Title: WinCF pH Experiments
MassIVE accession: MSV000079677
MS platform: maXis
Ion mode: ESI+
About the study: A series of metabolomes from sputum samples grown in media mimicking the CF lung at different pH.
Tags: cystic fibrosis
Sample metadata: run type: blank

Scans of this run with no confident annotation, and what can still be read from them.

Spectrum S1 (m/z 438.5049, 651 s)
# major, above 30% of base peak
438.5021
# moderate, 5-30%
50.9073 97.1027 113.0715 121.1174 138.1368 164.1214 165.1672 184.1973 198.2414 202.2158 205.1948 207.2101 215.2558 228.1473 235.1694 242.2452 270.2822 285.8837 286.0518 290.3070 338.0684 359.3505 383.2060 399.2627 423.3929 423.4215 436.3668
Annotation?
Ion formula probably C30H64N+. This scan alone may not settle the call. Much of the strong signal is not assigned to this ion.

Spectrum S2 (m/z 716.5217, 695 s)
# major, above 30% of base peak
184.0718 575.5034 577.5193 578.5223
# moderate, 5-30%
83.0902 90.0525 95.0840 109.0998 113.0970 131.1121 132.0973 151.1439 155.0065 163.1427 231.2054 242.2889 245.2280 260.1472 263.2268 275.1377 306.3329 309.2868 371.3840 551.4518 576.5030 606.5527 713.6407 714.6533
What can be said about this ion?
Ion formula probably C39H75NO8P+.
Peak formulas, by exact mass: 577.5193 = C37H69O4+; 575.5034 = C37H67O4+; 260.1472 = C12H22NO5+; 113.0970 = C7H13O+

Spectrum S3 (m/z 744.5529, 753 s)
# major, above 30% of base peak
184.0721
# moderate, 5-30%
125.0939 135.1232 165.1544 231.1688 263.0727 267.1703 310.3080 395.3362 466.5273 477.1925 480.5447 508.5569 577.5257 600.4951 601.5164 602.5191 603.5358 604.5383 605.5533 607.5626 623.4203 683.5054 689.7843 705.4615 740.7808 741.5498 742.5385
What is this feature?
Ion formula probably C41H79NO8P+.
Peak formulas, by exact mass: 607.5626 = C39H75O4+; 605.5533 = C39H73O4+; 604.5383 = C35H75NO4P+; 603.5358 = C39H71O4+; 601.5164 = C39H69O4+; 310.3080 = C20H40NO+; 267.1703 = C12H28O4P+
